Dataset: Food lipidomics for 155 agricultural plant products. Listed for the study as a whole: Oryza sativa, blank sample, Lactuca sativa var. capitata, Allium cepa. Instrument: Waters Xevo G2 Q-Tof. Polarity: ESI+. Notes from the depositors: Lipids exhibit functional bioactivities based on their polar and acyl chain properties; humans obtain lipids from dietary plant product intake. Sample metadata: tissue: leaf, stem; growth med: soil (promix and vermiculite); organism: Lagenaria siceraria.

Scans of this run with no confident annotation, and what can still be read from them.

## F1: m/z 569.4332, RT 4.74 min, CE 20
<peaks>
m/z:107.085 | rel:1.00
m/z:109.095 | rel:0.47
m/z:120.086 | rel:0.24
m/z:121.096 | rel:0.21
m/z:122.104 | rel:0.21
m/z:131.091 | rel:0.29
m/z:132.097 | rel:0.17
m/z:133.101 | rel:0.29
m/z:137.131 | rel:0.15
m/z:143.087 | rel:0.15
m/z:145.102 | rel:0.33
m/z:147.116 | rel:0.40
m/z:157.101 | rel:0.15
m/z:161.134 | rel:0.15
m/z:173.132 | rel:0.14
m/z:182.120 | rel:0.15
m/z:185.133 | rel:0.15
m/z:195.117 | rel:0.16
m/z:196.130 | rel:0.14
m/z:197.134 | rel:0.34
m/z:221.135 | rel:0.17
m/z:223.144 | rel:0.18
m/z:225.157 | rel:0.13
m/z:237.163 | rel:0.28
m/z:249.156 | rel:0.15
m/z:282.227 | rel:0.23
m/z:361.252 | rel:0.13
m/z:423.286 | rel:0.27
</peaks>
Tentative composition C40H57O2+. Much of the strong signal is not assigned to this ion.

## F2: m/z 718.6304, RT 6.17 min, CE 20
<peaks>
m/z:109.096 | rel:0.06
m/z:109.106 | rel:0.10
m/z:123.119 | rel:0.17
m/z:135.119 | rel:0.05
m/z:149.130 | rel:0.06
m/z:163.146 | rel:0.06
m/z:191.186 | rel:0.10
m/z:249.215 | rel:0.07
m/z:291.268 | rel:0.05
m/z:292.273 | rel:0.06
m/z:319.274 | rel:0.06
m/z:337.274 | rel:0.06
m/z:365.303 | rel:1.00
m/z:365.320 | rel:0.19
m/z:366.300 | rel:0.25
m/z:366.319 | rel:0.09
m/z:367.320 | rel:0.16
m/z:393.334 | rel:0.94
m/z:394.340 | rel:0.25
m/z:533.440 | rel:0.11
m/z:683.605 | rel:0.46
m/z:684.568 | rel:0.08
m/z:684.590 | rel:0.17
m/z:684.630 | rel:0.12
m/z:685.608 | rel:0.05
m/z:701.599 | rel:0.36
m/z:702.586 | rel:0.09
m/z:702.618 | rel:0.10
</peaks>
Composition C45H84NO5+; not identified further. A better scan would help confirm this.

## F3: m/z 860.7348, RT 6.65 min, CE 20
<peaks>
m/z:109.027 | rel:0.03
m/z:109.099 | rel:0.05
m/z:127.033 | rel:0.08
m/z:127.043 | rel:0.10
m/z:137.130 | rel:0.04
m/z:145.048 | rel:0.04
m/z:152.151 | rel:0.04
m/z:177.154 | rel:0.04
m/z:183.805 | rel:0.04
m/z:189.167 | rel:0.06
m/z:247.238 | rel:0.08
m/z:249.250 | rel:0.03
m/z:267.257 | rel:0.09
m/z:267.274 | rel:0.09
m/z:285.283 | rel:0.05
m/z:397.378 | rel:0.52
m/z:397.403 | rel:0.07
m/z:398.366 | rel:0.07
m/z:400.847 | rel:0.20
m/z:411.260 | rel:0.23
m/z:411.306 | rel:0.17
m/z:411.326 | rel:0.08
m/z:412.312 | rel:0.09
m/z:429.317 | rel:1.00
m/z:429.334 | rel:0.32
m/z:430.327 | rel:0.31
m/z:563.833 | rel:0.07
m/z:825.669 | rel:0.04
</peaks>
Composition C53H98NO7+; not identified further. A better scan would help confirm this.
